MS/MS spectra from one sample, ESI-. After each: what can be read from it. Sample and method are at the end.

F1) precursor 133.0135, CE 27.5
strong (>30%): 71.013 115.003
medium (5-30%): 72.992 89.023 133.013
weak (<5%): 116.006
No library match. No confident formula. Mass differences fit H2O to 115.003, C2H4O2 to 72.992.

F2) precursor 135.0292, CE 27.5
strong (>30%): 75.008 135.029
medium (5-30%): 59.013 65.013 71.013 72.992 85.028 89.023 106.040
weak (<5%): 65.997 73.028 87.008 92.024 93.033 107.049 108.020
Ion formula C4H7O5-; adduct and structure open.

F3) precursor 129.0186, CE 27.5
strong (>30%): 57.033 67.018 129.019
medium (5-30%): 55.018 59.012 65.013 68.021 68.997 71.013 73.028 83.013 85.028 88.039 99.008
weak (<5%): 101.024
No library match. No confident formula. Mass differences fit CO2 to 85.028, CH2O2 to 83.013, C2H4O2 to 68.997, C2H2O3 to 55.018.

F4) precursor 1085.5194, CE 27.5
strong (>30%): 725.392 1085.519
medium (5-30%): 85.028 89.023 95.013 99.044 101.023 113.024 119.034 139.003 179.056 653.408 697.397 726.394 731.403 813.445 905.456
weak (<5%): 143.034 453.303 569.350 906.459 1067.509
Ion formula probably C53H81O23-. Estimated probability 0.56.
Peak formulas, by exact mass: 1085.519 = C53H81O23- precursor; 1067.509 = C53H79O22- (loss of H2O); 905.456 = C47H69O17- (loss of C6H12O6); 813.445 = C45H65O13-; 731.403 = C40H59O12-; 725.392 = C41H57O11-; 697.397 = C40H57O10-; 653.408 = C39H57O8-; 179.056 = C6H11O6-; 143.034 = C6H7O4-; 119.034 = C4H7O4-; 113.024 = C5H5O3-
Chance of each structure for C53H82O23 [M-H]-: CC=CC(=O)OC1C(OC(C)=O)C2(CO)C(O)CC3(C)C(=CCC4C5(C)CCC(OC6OC(C(=O)O)C(O)C(OC7OC(CO)C(O)C7O)C6OC6OC(CO)C(O)C(O)C6O)C(C)(CO)C5CCC43C)C2CC1(C)C (0.21); CC1(C)CCC2=C(C1)C1=CCC3C4(C)CCC(OC5OC(C(=O)O)C(O)C(OC6OC(CO)C(O)C(O)C6OC6OC(CO)C(O)C(O)C6O)C5OC5OC(CO)C(O)C(O)C5O)C(C)(C)C4CCC3(C)C1(C)CC2=O (0.05); none of these (0.74)

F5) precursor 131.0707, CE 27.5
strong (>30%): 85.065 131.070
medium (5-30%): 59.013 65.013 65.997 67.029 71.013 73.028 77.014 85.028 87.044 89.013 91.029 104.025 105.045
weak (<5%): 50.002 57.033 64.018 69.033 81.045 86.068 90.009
Ion formula probably C6H11O3-. The call may need more than this one scan.

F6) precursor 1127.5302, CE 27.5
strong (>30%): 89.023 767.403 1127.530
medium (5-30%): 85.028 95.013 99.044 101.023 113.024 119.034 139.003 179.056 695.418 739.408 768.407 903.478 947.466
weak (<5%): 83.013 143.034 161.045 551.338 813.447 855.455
Ion formula probably C55H83O24-. Estimated probability 0.55.
Peak formulas, by exact mass: 1127.530 = C55H83O24- precursor; 947.466 = C49H71O18- (loss of C6H12O6); 903.478 = C48H71O16-; 855.455 = C47H67O14-; 813.447 = C38H69O18-; 767.403 = C43H59O12-; 739.408 = C42H59O11-; 695.418 = C41H59O9-; 179.056 = C6H11O6-; 161.045 = C6H9O5-; 143.034 = C6H7O4-; 119.034 = C4H7O4-; 113.024 = C5H5O3-
Chance of each structure for C55H84O24 [M-H]-: CC=CC(=O)OC1C(OC(=O)C=CC)C2(CO)C(CC1(C)C)C1=CCC3C4(C)CCC(OC5OC(C(=O)O)C(O)C(OC6OC(CO)C(O)C6O)C5OC5OC(CO)C(O)C(O)C5O)C(C)(CO)C4CCC3(C)C1(C)C(O)C2O (0.38); none of these (0.62)

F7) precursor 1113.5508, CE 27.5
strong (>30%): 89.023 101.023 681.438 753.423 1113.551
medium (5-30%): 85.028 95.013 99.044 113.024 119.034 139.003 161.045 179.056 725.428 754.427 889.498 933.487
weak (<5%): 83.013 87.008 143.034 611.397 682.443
Likely formula C55H86O23 ([M-H]-, ion C55H85O23-). Estimated probability 0.81.
Peak formulas, by exact mass: 1113.551 = C55H85O23- precursor; 933.487 = C49H73O17- (loss of C6H12O6); 889.498 = C48H73O15-; 753.423 = C43H61O11-; 725.428 = C42H61O10-; 681.438 = C41H61O8-; 179.056 = C6H11O6-; 161.045 = C6H9O5-; 143.034 = C6H7O4-; 119.034 = C4H7O4-; 113.024 = C5H5O3-
Chance of each structure for C55H86O23 [M-H]-: CC=C(C)C(=O)OC1C(OC(C)=O)C2(CO)CCC3(C)C(=CCC4C5(C)CCC(OC6OC(C(=O)O)C(OC7OC(CO)C(O)C(O)C7O)C(O)C6OC6OC(CO)C(O)C(O)C6O)C(C)(CO)C5CCC43C)C2CC1(C)C (0.22); CC=C(C)C(=O)OC1C(OC(C)=O)C2(CO)C(O)CC3(C)C(=CCC4C5(C)CCC(OC6OC(C(=O)O)C(OC7OC(CO)C(O)C(O)C7O)C(O)C6OC6OC(CO)C(O)C(O)C6O)C(C)(C)C5CCC43C)C2CC1(C)C (0.21); CC=C(C)C(=O)OC1C(OC(C)=O)C2(CO)C(O)CC3(C)C(=CCC4C5(C)CCC(OC6OC(C(=O)O)C(OC7OC(CO)C(O)C(O)C7O)CC6OC6OC(CO)C(O)C(O)C6O)C(C)(CO)C5CCC43C)C2CC1(C)C (0.06); CC=C(C)C(=O)OC1C(OC(C)=O)C2(CO)C(O)CC3(C)C(=CCC4C5(C)CCC(OC6OC(C(=O)O)C(OC7OC(CO)C(O)C(O)C7O)C(O)C6OC6OC(C)C(O)C(O)C6O)C(C)(CO)C5CCC43C)C2CC1(C)C (0.05); none of these (0.46)

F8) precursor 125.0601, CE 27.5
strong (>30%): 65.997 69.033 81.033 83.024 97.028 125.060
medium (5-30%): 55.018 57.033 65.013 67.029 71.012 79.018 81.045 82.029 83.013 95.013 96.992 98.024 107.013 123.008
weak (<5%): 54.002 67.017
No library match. No confident formula. Mass differences fit C2H4 to 97.028, C3H6 to 83.013.
